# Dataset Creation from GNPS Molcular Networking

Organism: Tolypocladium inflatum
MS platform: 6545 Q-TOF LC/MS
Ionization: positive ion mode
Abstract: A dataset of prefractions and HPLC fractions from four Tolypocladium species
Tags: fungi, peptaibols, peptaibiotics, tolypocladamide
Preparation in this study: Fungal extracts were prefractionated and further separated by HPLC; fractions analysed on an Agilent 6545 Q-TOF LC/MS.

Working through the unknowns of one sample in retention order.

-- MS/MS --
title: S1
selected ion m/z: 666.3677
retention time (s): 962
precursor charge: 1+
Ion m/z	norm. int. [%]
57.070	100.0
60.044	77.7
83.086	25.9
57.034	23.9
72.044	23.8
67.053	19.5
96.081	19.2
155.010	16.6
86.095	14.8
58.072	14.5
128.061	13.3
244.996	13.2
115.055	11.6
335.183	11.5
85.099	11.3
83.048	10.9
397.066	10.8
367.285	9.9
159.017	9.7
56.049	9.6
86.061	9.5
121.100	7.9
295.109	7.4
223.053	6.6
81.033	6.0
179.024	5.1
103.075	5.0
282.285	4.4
Low-mass fragments fit 115.055 C9H7+, 83.086 C6H11+, 81.033 C5H5O+, 72.044 C3H6NO+, 60.044 C2H6NO+, 57.070 C4H9+, 57.034 C3H5O+. No confident formula. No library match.

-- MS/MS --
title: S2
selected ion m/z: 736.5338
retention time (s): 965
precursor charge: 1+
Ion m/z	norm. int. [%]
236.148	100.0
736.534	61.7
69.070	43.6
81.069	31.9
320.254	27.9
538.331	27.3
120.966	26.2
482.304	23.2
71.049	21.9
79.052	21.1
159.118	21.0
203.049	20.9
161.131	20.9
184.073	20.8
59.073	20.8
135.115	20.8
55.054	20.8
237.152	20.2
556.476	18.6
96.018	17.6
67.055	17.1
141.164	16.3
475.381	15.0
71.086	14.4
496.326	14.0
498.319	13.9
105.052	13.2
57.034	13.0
Low-mass fragments fit 141.164 C10H21+, 71.086 C5H11+, 71.049 C4H7O+, 69.070 C5H9+, 67.055 C5H7+, 55.054 C4H7+. No confident formula. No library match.

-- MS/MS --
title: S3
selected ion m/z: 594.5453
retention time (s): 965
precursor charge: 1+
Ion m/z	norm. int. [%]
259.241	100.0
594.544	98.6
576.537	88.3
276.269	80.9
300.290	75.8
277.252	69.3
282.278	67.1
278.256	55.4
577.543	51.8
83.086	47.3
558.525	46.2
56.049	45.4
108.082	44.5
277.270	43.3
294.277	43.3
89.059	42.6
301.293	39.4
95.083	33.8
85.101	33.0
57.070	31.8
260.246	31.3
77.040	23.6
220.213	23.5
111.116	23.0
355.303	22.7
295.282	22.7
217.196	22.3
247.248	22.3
Tentatively the lipid Cer 37:2;O3 (C37H71NO4, [M+H]+).

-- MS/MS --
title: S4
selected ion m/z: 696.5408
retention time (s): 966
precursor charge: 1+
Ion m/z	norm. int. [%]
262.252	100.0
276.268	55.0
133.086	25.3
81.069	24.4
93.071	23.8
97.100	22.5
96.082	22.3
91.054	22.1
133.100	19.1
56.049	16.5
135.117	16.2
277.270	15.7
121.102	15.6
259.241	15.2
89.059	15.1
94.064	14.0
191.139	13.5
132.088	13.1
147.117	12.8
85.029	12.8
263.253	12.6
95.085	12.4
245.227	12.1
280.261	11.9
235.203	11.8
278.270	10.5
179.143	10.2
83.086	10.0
Composition C40H74NO8+; not identified further.

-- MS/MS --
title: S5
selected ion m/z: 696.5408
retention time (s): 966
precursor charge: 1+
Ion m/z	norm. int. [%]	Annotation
119.085	100.0	C9H11+
81.071	95.5	C6H9+
276.267	94.4
105.069	79.8	C8H9+
133.101	79.6	C10H13+
94.064	77.2
93.068	75.0
69.070	70.2	C5H9+
85.103	64.9
71.086	62.8	C5H11+
79.054	57.0	C6H7+
82.063	56.2
97.100	56.1
108.081	49.7
107.086	47.8	C8H11+
98.984	41.4
60.045	39.6
149.135	36.1
69.033	34.8	C4H5O+
304.261	32.0
120.088	28.0
56.049	25.4
134.104	24.8
133.083	24.0
109.102	23.2
150.126	22.6
149.118	22.5	C7H17O3+
219.213	22.5
Tentative composition C40H74NO8+.

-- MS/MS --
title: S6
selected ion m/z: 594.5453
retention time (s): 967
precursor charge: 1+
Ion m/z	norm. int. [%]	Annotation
69.070	100.0	C5H9+
57.070	71.8	C4H9+
276.269	38.8	C19H34N+
81.070	31.4	C6H9+
71.085	30.2	C5H11+
295.282	26.3
123.119	25.6
107.085	24.4	C8H11+
60.044	23.0	C2H6NO+
85.065	20.8	C5H9O+
125.135	20.1
95.085	19.0	C7H11+
96.081	18.9	C6H10N+
109.100	16.4
147.115	16.0
86.095	15.7
85.101	14.9	C6H13+
163.146	14.2
269.185	13.6
108.080	13.5	C7H10N+
128.105	13.3
126.126	12.7
70.064	11.7
312.327	11.6
517.223	11.4
83.048	11.4
72.044	10.9	C3H6NO+
113.096	10.7	C7H13O+
Tentatively the lipid Cer 37:2;O3 (C37H71NO4, [M+H]+). This scan alone may not settle the call.

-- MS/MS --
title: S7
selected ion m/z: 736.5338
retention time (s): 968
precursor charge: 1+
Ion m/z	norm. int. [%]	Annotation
736.534	100.0	precursor
120.967	45.4
475.380	38.4	C30H51O4+
599.505	31.4	C39H67O4+
55.054	29.2	C4H7+
100.990	29.0
83.086	28.8	C6H11+
67.054	28.6	C5H7+
559.398	27.8	C32H56NaO6+
290.249	26.6
144.102	25.7	C7H14NO2+
164.007	25.4	C6H5NaO4+•
239.234	25.0
456.369	25.0	C26H50NO5+
500.395	24.1	C28H54NO6+
474.377	23.9
81.071	23.3	C6H9+
483.318	22.9
577.521	22.7	C37H69O4+
85.026	21.2	C2H6NaO2+
79.053	21.1	C6H7+
236.148	17.6
263.237	17.1	C18H31O+
499.384	16.4
575.498	16.2
217.157	16.2	C13H22NaO+
202.044	16.1
109.101	15.9	C8H13+
Tentative composition C40H75NNaO9+. This scan alone may not settle the call.

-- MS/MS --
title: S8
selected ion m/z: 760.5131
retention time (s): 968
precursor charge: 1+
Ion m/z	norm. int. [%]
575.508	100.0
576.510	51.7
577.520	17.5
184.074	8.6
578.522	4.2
Composition C40H75NO10P+; not identified further.

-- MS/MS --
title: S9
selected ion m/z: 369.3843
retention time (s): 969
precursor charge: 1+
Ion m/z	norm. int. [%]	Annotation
130.159	100.0	C8H20N+
57.070	27.9	C4H9+
369.386	21.9	precursor
156.139	10.1	C9H18NO+
74.098	5.1
295.056	4.3
132.165	4.1
131.162	4.1
Ion C23H49N2O+, likely [M+H]+ of C23H48N2O; structure open. Class: Organic carbonic acids and derivatives.
Possible structures for C23H48N2O [M+H]+ (probability): CCCCCCCCCCCCCCNC(=O)N(CCCC)CCCC (in silico): 0.14; something else: 0.86

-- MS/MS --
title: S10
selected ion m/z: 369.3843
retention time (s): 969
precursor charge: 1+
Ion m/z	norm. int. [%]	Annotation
57.071	100.0	C4H9+
130.160	62.5	C8H20N+
185.044	15.4
58.074	10.9
211.115	10.1
58.028	9.7	C2H4NO+
74.096	9.0	C4H12N+
71.087	9.0
121.102	8.0	C9H13+
131.163	7.8
186.046	7.5
82.064	7.2	C5H8N+
69.070	6.5	C5H9+
95.086	5.8	C7H11+
101.058	5.0
315.203	4.6
Ion C23H49N2O+, likely [M+H]+ of C23H48N2O; structure open. Class: Organic carbonic acids and derivatives. This scan alone may not settle the call.
Possible structures for C23H48N2O [M+H]+ (probability): 1-decyl-3-dodecylurea, CCCCCCCCCCCCNC(=O)NCCCCCCCCCC: 0.21; 1-octyl-3-tetradecylurea, CCCCCCCCCCCCCCNC(=O)NCCCCCCCC: 0.08; something else: 0.71

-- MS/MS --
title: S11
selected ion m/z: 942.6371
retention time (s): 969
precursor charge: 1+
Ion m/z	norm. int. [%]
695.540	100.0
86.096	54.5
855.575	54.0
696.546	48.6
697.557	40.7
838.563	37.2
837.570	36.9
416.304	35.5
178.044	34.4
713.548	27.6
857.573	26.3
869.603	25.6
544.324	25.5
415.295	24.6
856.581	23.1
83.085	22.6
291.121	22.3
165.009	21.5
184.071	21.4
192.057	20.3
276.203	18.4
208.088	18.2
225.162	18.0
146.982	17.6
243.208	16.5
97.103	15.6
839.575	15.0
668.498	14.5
Low-mass fragments fit 86.096 C5H12N+, 83.085 C6H11+. No confident formula. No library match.

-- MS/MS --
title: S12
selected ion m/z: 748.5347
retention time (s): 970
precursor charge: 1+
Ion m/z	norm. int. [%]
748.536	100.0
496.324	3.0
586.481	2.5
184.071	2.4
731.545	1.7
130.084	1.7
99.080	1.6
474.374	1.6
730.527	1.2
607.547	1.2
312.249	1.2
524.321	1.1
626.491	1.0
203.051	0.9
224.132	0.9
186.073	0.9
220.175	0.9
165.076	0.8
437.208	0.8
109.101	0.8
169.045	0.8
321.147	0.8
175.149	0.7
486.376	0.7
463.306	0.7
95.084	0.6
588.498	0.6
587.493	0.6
Mass differences fit C6H10O5 to 586.481. Low-mass fragments fit 109.101 C8H13+, 99.080 C6H11O+. No confident formula. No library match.

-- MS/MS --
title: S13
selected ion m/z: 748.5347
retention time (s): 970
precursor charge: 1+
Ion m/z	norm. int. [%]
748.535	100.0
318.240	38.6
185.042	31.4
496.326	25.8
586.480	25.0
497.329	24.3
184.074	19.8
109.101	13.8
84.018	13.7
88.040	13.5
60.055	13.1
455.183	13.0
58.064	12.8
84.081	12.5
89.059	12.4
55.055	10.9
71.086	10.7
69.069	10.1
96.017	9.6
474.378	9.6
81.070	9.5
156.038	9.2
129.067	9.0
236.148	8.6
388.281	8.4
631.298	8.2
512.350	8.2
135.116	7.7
Mass differences fit C6H10O5 to 586.480. Low-mass fragments fit 135.116 C10H15+, 109.101 C8H13+, 84.081 C5H10N+, 81.070 C6H9+, 69.069 C5H9+. No confident formula. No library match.

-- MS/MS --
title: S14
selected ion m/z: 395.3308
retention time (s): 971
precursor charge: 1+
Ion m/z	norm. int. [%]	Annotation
69.070	100.0	C5H9+
55.055	80.1	C4H7+
167.084	21.9
131.086	21.4	C10H11+
79.053	18.3	C6H7+
83.086	14.2	C6H11+
166.076	13.0
57.070	12.8	C4H9+
181.103	11.8
159.109	11.7
142.079	10.6	C11H10+•
225.160	9.5
183.110	9.3
208.123	8.7
179.085	7.7	C14H11+
67.054	7.2	C5H7+
115.055	6.8	C9H7+
53.039	6.6	C4H5+
153.070	6.5	C12H9+
91.054	6.3	C7H7+
59.062	6.2
82.074	6.0
237.163	5.4	C18H21+
221.132	4.7
81.070	4.4	C6H9+
209.132	4.2	C16H17+
Tentative composition C28H43O+. This scan alone may not settle the call.
Possible structures for C28H46O3 [M+H-2H2O]+ (probability): Cerevisterol, CC(C)C(C)C=CC(C)C1CCC2C3=CC(O)C4(O)CC(O)CCC4(C)C3CCC21C: 0.20; something else: 0.80

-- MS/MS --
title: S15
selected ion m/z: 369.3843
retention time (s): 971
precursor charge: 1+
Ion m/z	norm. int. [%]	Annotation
130.159	100.0	C8H20N+
369.387	23.5	precursor
89.059	12.6
214.254	11.3	C14H32N+
57.071	9.2	C4H9+
315.191	6.0
75.098	5.8
131.162	5.6
177.109	5.3
125.095	4.2
Tentative composition C23H49N2O+. This scan alone may not settle the call.

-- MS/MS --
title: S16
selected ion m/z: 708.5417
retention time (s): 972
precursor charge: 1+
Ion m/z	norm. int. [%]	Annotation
69.071	100.0	C5H9+
276.269	91.4	C19H34N+
55.055	79.3	C4H7+
95.086	75.0	C7H11+
81.070	49.7	C6H9+
57.071	41.8
83.085	41.6	C6H11+
79.054	38.4	C6H7+
67.054	37.9	C5H7+
119.086	35.7	C9H11+
97.102	34.5	C7H13+
105.070	33.3	C8H9+
277.274	31.8
91.055	31.6	C7H7+
96.081	26.8	C6H10N+
56.050	26.0	C3H6N+
107.087	25.9
85.029	22.5	C4H5O2+
122.097	21.5	C8H12N+
109.103	21.4
147.117	20.8	C11H15+
108.082	20.1
252.233	19.8	C16H30NO+
133.102	18.7	C10H13+
136.113	16.9
61.028	15.9	C2H5O2+
94.068	15.9
482.477	15.4
Tentative composition C41H74NO8+.

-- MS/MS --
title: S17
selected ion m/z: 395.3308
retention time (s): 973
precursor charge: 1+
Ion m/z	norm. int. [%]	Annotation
69.071	100.0	C5H9+
141.070	17.7	C11H9+
83.085	15.6	C6H11+
295.202	11.9
237.165	11.0
57.071	10.6	C4H9+
105.069	9.4	C8H9+
55.055	8.4	C4H7+
181.106	7.8
107.085	7.5	C8H11+
155.086	7.4	C12H11+
96.091	7.3
209.136	6.8
93.072	6.8
272.110	6.5
184.122	6.5
377.295	5.4
260.958	5.3
211.146	4.1
95.084	4.0
Tentative composition C28H43O+.

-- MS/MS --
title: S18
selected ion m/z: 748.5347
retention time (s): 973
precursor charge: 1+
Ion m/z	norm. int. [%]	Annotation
748.535	100.0	precursor
318.241	66.2	C18H33NNaO2+
496.325	37.5	C25H47NNaO7+
203.052	23.3	C6H12NaO6+
84.018	18.6
497.328	15.9
185.041	12.6	C6H10NaO5+
95.010	10.1	C3H4NaO2+
319.246	9.6
586.481	9.2	C35H65NNaO4+
587.486	7.3
730.523	6.6	C41H73NNaO8+ loss of H2O
506.307	6.2	C26H45NNaO7+
96.018	5.8
498.333	5.7
524.320	5.2
550.333	5.1	C28H49NNaO8+
157.046	4.6	C5H10NaO4+
204.057	4.3
83.011	4.1	C2H4NaO2+
236.148	3.9	C10H22NO5+
300.232	3.9	C20H30NO+
478.315	3.4
731.529	3.3
507.311	3.1
588.485	2.8
85.101	2.8	C6H13+
Tentatively the lipid HexCer 35:3;O3 (C41H75NO9, [M+Na]+). Another ion of the same compound would help confirm this.

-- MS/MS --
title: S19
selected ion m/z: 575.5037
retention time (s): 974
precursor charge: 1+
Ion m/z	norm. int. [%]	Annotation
575.505	100.0	precursor
95.085	16.9	C7H11+
57.071	14.6	C4H9+
85.101	13.7	C6H13+
71.086	12.8	C5H11+
81.071	10.3	C6H9+
83.085	8.8	C6H11+
239.236	8.2	C16H31O+
109.102	7.5	C8H13+
111.116	6.6	C8H15+
123.117	6.3	C9H15+
97.101	6.2	C7H13+
110.104	6.2
121.101	6.1	C9H13+
137.133	6.0	C10H17+
240.240	5.5
263.236	5.1	C18H31O+
217.194	4.0
133.099	3.9
265.168	3.3
99.116	3.2	C7H15+
265.252	3.1	C18H33O+
68.058	3.1
152.152	2.7
119.086	2.4	C9H11+
222.230	2.3
155.106	2.3	C9H15O2+
264.240	2.2
Ion C37H67O4+, likely [M+H-H2O]+ of C37H68O5; structure open. Class: Glycerolipids.
